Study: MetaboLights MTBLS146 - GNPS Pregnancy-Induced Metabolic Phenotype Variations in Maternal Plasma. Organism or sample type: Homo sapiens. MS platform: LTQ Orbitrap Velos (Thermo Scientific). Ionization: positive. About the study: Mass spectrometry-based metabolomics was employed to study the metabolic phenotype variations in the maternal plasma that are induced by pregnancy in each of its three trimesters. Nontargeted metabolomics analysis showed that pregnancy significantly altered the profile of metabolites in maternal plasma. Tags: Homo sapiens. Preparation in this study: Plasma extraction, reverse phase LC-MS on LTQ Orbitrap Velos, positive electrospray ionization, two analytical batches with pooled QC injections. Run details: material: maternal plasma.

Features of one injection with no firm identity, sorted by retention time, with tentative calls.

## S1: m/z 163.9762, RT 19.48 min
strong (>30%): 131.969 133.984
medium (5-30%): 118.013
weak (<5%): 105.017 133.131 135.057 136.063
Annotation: Likely inorganic or metal-containing ion. A better scan would help confirm this.

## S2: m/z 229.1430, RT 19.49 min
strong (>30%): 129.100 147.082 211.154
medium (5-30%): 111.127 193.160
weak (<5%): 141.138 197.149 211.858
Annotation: Best ion formula, uncertain: C12H21O4+. A better scan would help confirm this. Some main peaks are unassigned, so the spectrum may be mixed.

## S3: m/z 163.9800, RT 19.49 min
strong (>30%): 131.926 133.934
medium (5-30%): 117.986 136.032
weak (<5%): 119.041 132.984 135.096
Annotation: Likely inorganic or metal-containing ion. A better scan would help confirm this.
